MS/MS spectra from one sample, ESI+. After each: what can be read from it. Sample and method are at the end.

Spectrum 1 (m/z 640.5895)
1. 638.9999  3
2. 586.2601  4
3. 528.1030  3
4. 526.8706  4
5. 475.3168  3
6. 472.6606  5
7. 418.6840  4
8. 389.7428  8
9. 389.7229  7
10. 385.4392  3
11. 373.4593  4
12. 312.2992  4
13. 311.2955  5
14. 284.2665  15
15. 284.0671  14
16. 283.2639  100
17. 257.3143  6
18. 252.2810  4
Ion formula probably C39H78NO5+. Eluted at 37.2 min.
Fragment ions: 283.2639 C18H35O2+; 311.2955 C20H39O2+

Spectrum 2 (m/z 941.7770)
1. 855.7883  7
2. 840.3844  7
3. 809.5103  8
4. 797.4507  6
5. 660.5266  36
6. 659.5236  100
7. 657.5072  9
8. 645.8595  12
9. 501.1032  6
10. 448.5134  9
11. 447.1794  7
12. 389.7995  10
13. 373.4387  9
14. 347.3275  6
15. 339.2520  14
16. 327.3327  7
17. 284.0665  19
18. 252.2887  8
Ion formula probably C57H106NaO8+. Eluted at 33.1 min.
Fragment ions: 339.2520 C18H36NaO4+; 657.5072 C39H70NaO6+

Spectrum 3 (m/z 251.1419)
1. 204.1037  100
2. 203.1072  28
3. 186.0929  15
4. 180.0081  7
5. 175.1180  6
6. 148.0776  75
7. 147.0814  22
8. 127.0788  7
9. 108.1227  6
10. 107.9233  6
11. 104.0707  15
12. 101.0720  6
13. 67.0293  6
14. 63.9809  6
By mass alone: 104.0707 C4H10NO2+. Eluted at 44.3 min.

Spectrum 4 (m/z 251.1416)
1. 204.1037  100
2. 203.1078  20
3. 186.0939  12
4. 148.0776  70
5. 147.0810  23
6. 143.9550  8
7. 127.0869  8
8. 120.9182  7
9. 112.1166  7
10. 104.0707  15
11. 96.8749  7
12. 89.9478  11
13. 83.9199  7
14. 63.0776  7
By mass alone: 104.0707 C4H10NO2+. Eluted at 43.6 min.

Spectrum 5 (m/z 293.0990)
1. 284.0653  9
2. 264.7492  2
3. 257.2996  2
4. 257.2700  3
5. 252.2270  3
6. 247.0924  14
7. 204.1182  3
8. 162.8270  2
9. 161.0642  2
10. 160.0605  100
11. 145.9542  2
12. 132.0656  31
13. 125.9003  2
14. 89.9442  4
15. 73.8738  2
Ion formula probably C10H17N2O8+. The call may need more than this one scan. Eluted at 45.8 min.
Structure candidates for C10H16N2O8 [M+H]+, most likely first: 48% EDTA, O=C(O)CN(CCN(CC(=O)O)CC(=O)O)CC(=O)O; 52% none of these
Fragment ions: 132.0656 C5H10NO3+; 160.0605 C6H10NO4+; 247.0924 C9H15N2O6+ loss of CH2O2

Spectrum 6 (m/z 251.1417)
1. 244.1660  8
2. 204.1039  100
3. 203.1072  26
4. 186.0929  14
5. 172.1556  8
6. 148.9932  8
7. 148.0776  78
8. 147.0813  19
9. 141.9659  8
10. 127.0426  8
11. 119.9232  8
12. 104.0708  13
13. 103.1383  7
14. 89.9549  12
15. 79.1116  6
By mass alone: 172.1556 C7H18N5+, 104.0708 C4H10NO2+. Eluted at 39.7 min.

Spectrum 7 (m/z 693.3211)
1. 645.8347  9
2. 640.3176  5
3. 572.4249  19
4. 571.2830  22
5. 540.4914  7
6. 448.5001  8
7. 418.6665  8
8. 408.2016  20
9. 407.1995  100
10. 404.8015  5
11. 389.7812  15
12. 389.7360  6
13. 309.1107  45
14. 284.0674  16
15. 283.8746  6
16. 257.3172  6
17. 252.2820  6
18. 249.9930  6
Ion formula probably C42H41N6O4+. Eluted at 32.3 min.
Fragment ions: 309.1107 C15H13N6O2+; 407.1995 C25H23N6+; 571.2830 C35H35N6O2+

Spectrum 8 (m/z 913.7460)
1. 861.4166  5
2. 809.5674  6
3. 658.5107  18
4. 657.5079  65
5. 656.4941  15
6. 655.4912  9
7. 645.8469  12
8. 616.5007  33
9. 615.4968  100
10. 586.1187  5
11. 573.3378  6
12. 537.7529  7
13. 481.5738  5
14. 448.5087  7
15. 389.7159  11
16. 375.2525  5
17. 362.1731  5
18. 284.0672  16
Ion formula probably C55H102NaO8+. Eluted at 37.2 min.
Fragment ions: 615.4968 C37H68NaO5+; 655.4912 C39H68NaO6+; 657.5079 C39H70NaO6+

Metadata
Species named by the depositors: Actinobacteria
Dataset: Awakening ancient polar Actinobacteria: diversity, evolution and specialized metabolite potential
